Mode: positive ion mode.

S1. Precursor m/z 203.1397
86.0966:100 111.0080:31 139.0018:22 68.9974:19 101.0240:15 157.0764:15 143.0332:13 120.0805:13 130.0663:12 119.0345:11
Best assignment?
Likely formula C9H18N2O3 ([M+H]+, ion C9H19N2O3+). Likely class: Carboxylic acids and derivatives. Confidence 0.71. Retention time: 0.4 min.
Chance of each structure for C9H18N2O3 [M+H]+: Leu-ala, CC(C)CC(N)C(=O)NC(C)C(=O)O 0.31; Ala-Ile, CCC(C)C(NC(=O)C(C)N)C(=O)O 0.05; Ala-Leu, CC(C)CC(NC(=O)C(C)N)C(=O)O 0.03; something else 0.61
Peaks: m/z 68.9974 C3HO2+; m/z 86.0966 C5H12N+; m/z 101.0240 C4H5O3+; m/z 111.0080 C5H3O3+; m/z 120.0805 C8H10N+

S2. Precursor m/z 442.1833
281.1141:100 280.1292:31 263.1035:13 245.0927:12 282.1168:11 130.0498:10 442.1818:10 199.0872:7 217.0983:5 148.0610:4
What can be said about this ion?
Precursor loses C6H10O5 to 280.1292. By mass alone: 130.0498 C5H8NO3+. Formula: undetermined. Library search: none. Retention time: 0.5 min.

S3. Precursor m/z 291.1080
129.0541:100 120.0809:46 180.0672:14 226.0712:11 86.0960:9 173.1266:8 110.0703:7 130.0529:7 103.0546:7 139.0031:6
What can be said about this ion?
Precursor loses C6H10O5 to 129.0541. By mass alone: 120.0809 C8H10N+, 86.0960 C5H12N+. Often a marker: 120.0809 (phenylalanine immonium); isomers are possible. Formula: undetermined. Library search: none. Retention time: 0.6 min.

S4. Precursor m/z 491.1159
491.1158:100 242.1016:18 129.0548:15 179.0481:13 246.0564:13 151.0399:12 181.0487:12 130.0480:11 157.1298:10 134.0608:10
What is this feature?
By mass alone: 129.0548 C6H9O3+. Formula: undetermined. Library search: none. Retention time: 0.6 min.

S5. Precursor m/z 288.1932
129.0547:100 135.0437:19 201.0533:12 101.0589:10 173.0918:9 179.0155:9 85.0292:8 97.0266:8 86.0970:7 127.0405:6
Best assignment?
By mass alone: 173.0918 C7H13N2O3+, 129.0547 C6H9O3+, 86.0970 C5H12N+, 85.0292 C4H5O2+. Formula: undetermined. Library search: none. Retention time: 0.8 min.

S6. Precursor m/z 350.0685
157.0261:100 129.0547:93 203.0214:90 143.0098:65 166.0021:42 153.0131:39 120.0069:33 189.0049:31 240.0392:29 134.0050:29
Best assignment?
By mass alone: 129.0547 C6H9O3+. Formula: undetermined. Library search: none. Retention time: 0.8 min.

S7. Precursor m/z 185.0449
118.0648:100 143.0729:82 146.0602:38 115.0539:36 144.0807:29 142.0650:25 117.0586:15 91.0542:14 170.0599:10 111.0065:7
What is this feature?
Composition C8H9O5+; not identified further. This scan alone may not settle the call. Some main peaks are unassigned, so the spectrum may be mixed. Retention time: 0.9 min.

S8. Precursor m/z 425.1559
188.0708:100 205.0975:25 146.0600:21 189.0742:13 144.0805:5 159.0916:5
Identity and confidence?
Tentative composition C19H25N2O9+. This scan alone may not settle the call. Confidence 0.73. Retention time: 0.9 min.
Peaks: m/z 144.0805 C10H10N+; m/z 146.0600 C9H8NO+; m/z 159.0916 C10H11N2+; m/z 188.0708 C11H10NO2+; m/z 205.0975 C11H13N2O2+

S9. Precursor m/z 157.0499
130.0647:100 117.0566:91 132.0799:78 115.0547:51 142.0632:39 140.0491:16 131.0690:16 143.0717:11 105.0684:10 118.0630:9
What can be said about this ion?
Formula: undetermined. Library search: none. Retention time: 0.9 min.

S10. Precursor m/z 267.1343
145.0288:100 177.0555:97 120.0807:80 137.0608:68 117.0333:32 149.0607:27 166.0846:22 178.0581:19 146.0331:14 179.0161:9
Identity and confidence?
Likely formula C13H18N2O4 ([M+H]+, ion C13H19N2O4+). Likely class: Carboxylic acids and derivatives. This scan alone may not settle the call. Confidence 0.90. Retention time: 1.0 min.
Chance of each structure for C13H18N2O4 [M+H]+: H-Thr-Phe-OH, CC(O)C(N)C(=O)NC(Cc1ccccc1)C(=O)O 0.18; something else 0.82
Peaks: m/z 117.0333 C8H5O+; m/z 120.0807 C8H10N+; m/z 145.0288 C9H5O2+; m/z 149.0607 C9H9O2+; m/z 177.0555 C10H9O3+

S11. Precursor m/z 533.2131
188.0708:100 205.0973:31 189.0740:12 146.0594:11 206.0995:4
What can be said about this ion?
Tentative composition C26H33N2O10+. Confidence 0.78. Retention time: 1.0 min.
Peaks: m/z 146.0594 C9H8NO+; m/z 188.0708 C11H10NO2+; m/z 205.0973 C11H13N2O2+

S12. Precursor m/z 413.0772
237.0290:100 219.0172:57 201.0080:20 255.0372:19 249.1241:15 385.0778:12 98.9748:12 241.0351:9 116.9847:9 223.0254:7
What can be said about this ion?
Ranked ion formulas (unconfirmed): C15H17N4O8S+ 0.45. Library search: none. Retention time: 1.1 min.

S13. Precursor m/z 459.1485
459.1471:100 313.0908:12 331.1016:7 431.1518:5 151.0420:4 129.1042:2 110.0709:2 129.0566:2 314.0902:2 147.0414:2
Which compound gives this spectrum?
Precursor loses CO to 431.1518, C6H10O4 to 313.0908. By mass alone: 110.0709 C5H8N3+. Often a marker: 110.0709 (histidine immonium); isomers are possible. Formula: undetermined. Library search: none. Retention time: 1.2 min.

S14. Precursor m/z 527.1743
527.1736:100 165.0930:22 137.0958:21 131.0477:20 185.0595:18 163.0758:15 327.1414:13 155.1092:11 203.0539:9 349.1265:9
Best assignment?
Tentative composition C22H32NaO13+. Another ion of the same compound would help confirm this. Confidence 0.51. Retention time: 1.4 min.
Peaks: m/z 131.0477 C7H8NaO+; m/z 137.0958 C9H13O+; m/z 163.0758 C10H11O2+; m/z 185.0595 C12H9O2+; m/z 327.1414 C14H24NaO7+; m/z 349.1265 C16H22NaO7+; m/z 527.1736 C22H32NaO13+ precursor

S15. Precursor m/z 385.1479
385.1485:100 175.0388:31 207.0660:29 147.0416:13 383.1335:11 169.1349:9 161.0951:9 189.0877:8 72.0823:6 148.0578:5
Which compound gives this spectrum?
Formula: undetermined. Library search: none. Retention time: 1.5 min.

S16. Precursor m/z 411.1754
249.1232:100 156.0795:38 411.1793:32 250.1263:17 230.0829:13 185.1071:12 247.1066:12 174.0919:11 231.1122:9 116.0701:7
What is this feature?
Precursor loses C6H10O5 to 249.1232. By mass alone: 116.0701 C5H10NO2+. Formula: undetermined. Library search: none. Retention time: 1.5 min.

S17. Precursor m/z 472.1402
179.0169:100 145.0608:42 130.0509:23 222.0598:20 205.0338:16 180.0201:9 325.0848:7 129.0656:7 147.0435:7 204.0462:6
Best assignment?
By mass alone: 145.0608 C5H9N2O3+, 129.0656 C5H9N2O2+. Formula: undetermined. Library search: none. Retention time: 1.6 min.

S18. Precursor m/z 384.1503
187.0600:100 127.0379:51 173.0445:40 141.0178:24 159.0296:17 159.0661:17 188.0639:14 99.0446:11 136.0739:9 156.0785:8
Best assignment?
Likely formula C14H22O11 ([M+NH4]+, ion C14H26NO11+). Confidence 0.88. Retention time: 1.7 min.
Peaks: m/z 99.0446 C5H7O2+; m/z 141.0178 C6H5O4+; m/z 159.0296 C6H7O5+; m/z 159.0661 C7H11O4+; m/z 173.0445 C7H9O5+; m/z 187.0600 C8H11O5+

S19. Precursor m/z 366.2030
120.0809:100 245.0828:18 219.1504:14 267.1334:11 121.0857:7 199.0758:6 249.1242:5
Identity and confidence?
Tentatively Thr-Phe-Val, CC(C)C(NC(=O)C(Cc1ccccc1)NC(=O)C(N)C(C)O)C(=O)O or a related isomer (C18H27N3O5, [M+H]+). Confidence 0.52. Retention time: 1.8 min.
Peaks: m/z 120.0809 C8H10N+; m/z 199.0758 C13H11O2+; m/z 219.1504 C13H19N2O+; m/z 249.1242 C13H17N2O3+; m/z 267.1334 C13H19N2O4+

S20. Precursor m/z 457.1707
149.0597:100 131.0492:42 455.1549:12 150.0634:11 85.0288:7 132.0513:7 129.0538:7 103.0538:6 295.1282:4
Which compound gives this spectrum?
Likely formula C21H28O11 ([M+H]+, ion C21H29O11+). Confidence 0.72. Retention time: 1.9 min.
Peaks: m/z 85.0288 C4H5O2+; m/z 103.0538 C8H7+; m/z 129.0538 C6H9O3+; m/z 131.0492 C9H7O+; m/z 149.0597 C9H9O2+

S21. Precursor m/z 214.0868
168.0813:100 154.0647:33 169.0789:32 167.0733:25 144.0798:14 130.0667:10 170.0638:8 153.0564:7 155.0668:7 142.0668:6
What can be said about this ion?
Likely formula C13H11NO2 ([M+H]+, ion C13H12NO2+). This scan alone may not settle the call. Confidence 0.88. Retention time: 2.0 min.
Chance of each structure for C13H11NO2 [M+H]+: 5-(1H-indol-3-yl)penta-2,4-dienoic acid, O=C(O)C=CC=Cc1c[nH]c2ccccc12 0.07; 2-(3H-pyrrolo[1,2-a]indol-3-yl)acetic acid, O=C(O)CC1C=Cn2c1cc1ccccc12 0.04; something else 0.89
Peaks: m/z 154.0647 C11H8N+; m/z 167.0733 C12H9N+•; m/z 168.0813 C12H10N+

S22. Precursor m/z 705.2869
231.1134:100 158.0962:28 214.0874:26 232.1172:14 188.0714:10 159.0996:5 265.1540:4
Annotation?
By mass alone: 158.0962 C11H12N+. Formula: undetermined. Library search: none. Retention time: 2.0 min.

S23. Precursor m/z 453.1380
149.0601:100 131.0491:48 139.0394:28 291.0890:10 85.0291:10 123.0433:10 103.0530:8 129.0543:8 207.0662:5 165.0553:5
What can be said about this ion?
Tentatively Catechin 7-O-glucopyranoside, OCC1OC(Oc2cc(O)c3c(c2)OC(c2ccc(O)c(O)c2)C(O)C3)C(O)C(O)C1O or a related isomer (C21H24O11, [M+H]+). Confidence 0.51. Retention time: 2.1 min.
Peaks: m/z 85.0291 C4H5O2+; m/z 123.0433 C7H7O2+; m/z 129.0543 C6H9O3+; m/z 131.0491 C9H7O+; m/z 139.0394 C7H7O3+; m/z 149.0601 C9H9O2+; m/z 165.0553 C9H9O3+; m/z 207.0662 C11H11O4+

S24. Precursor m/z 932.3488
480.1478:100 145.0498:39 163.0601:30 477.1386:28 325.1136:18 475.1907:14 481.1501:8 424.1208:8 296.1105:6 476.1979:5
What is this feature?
[2M+NH4]+ of C20H27NO11; probably amygdalin, N#CC(OC1OC(COC2OC(CO)C(O)C(O)C2O)C(O)C(O)C1O)c1ccccc1 or a near isomer. Another ion of the same compound would help confirm this. Confidence 0.75. Retention time: 2.5 min.
Peaks: m/z 145.0498 C6H9O4+; m/z 163.0601 C6H11O5+; m/z 325.1136 C12H21O10+; m/z 424.1208 C14H22N3O12+

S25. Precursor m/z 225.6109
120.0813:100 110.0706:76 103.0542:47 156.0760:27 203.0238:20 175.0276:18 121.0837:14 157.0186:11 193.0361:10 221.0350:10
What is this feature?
Formula: undetermined. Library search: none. Retention time: 2.6 min.

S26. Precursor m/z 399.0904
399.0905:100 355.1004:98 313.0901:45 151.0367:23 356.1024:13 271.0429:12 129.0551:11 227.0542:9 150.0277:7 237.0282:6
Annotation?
Tentatively Furaneol 4-(6-malonylglucoside), CC1=C(OC2OC(COC(=O)CC(=O)O)C(O)C(O)C2O)C(=O)C(C)O1 or a related isomer (C15H20O11, [M+Na]+). Confidence 0.55. Retention time: 2.6 min.
Chance of each structure for C15H20O11 [M+Na]+: Furaneol 4-(6-malonylglucoside), CC1=C(OC2OC(COC(=O)CC(=O)O)C(O)C(O)C2O)C(=O)C(C)O1 0.55; CC1=C(OC2OC(COC(=O)CC(=O)O)C(O)C(O)C2O)OC(C)C1=O 0.09; something else 0.36
Peaks: m/z 129.0551 C6H9O3+; m/z 151.0367 C6H8NaO3+; m/z 227.0542 C10H11O6+; m/z 271.0429 C9H12NaO8+; m/z 313.0901 C12H18NaO8+; m/z 355.1004 C14H20NaO9+; m/z 399.0905 C15H20NaO11+ precursor

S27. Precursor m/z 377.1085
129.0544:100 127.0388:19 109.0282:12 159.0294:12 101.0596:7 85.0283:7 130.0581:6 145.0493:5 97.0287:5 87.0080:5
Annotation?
Tentatively Furaneol 4-(6-malonylglucoside), CC1=C(OC2OC(COC(=O)CC(=O)O)C(O)C(O)C2O)C(=O)C(C)O1 or a related isomer (C15H20O11, [M+H]+). Confidence 0.54. Retention time: 2.7 min.
Chance of each structure for C15H20O11 [M+H]+: Furaneol 4-(6-malonylglucoside), CC1=C(OC2OC(COC(=O)CC(=O)O)C(O)C(O)C2O)C(=O)C(C)O1 0.54; CC1=C(OC2OC(COC(=O)CC(=O)O)C(O)C(O)C2O)OC(C)C1=O 0.05; something else 0.41
Peaks: m/z 85.0283 C4H5O2+; m/z 87.0080 C3H3O3+; m/z 97.0287 C5H5O2+; m/z 101.0596 C5H9O2+; m/z 109.0282 C6H5O2+; m/z 127.0388 C6H7O3+; m/z 129.0544 C6H9O3+; m/z 145.0493 C6H9O4+; m/z 159.0294 C6H7O5+

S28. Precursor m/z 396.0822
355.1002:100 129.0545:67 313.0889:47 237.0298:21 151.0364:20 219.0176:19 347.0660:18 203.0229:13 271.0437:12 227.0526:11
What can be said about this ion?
Formula: undetermined. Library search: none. Retention time: 2.7 min.

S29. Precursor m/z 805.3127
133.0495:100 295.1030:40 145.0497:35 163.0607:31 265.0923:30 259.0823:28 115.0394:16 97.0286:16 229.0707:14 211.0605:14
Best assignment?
Tentative composition C36H53O20+. Confidence 0.54. Retention time: 3.0 min.
Peaks: m/z 97.0286 C5H5O2+; m/z 115.0394 C5H7O3+; m/z 133.0495 C5H9O4+; m/z 145.0497 C6H9O4+; m/z 163.0607 C6H11O5+; m/z 211.0605 C10H11O5+; m/z 229.0707 C10H13O6+; m/z 259.0823 C11H15O7+; m/z 265.0923 C10H17O8+; m/z 295.1030 C11H19O9+

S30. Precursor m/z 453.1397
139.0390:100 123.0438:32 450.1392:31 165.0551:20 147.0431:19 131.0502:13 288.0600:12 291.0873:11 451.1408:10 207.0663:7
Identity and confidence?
Tentatively Catechin 7-O-glucopyranoside, OCC1OC(Oc2cc(O)c3c(c2)OC(c2ccc(O)c(O)c2)C(O)C3)C(O)C(O)C1O or a related isomer (C21H24O11, [M+H]+). Confidence 0.52. Retention time: 3.1 min.
Chance of each structure for C21H24O11 [M+H]+: Catechin 7-O-glucopyranoside, OCC1OC(Oc2cc(O)c3c(c2)OC(c2ccc(O)c(O)c2)C(O)C3)C(O)C(O)C1O 0.33; Catechin-5-O-glucoside, OCC1OC(Oc2cc(O)cc3c2CC(O)C(c2ccc(O)c(O)c2)O3)C(O)C(O)C1O 0.17; Catechin 4'-O-glucopyranoside, OCC1OC(Oc2ccc(C3Oc4cc(O)cc(O)c4CC3O)cc2O)C(O)C(O)C1O 0.07; Catechin 3'-glucoside, OCC1OC(Oc2cc(C3Oc4cc(O)cc(O)c4CC3O)ccc2O)C(O)C(O)C1O 0.05; something else 0.38
Peaks: m/z 123.0438 C7H7O2+; m/z 139.0390 C7H7O3+; m/z 165.0551 C9H9O3+; m/z 207.0663 C11H11O4+; m/z 291.0873 C15H15O6+

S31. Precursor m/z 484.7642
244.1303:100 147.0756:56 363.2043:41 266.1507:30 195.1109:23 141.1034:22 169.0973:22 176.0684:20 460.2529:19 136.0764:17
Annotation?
By mass alone: 169.0973 C8H13N2O2+, 136.0764 C8H10NO+. Often a marker: 136.0764 (tyrosine immonium); isomers are possible. Formula: undetermined. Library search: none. Retention time: 3.1 min.

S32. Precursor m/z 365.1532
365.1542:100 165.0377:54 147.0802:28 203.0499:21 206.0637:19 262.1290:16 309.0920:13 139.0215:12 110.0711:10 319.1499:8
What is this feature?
By mass alone: 110.0711 C5H8N3+. Often a marker: 110.0711 (histidine immonium); isomers are possible. Formula: undetermined. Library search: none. Retention time: 3.1 min.

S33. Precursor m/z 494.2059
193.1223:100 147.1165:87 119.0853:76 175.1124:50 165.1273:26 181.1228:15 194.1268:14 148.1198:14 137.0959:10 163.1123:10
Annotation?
By mass alone: 163.1123 C11H15O+, 147.1165 C11H15+, 119.0853 C9H11+. Formula: undetermined. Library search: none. Retention time: 3.2 min.

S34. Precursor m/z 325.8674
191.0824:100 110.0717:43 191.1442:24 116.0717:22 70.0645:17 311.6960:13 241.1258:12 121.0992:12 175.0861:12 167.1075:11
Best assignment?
By mass alone: 70.0645 C4H8N+. Often a marker: 70.0645 (proline immonium); isomers are possible. Formula: undetermined. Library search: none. Retention time: 3.2 min.

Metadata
Source given for the study: food metagenome
MS platform: maXis
Study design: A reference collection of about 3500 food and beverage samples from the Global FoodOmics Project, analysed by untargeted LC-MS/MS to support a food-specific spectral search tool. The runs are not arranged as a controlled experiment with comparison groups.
Extract: ethanol
Material: food and beverage
Method: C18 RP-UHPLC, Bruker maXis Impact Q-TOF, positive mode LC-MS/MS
Project: Global Foodomics dataset 3500
MassIVE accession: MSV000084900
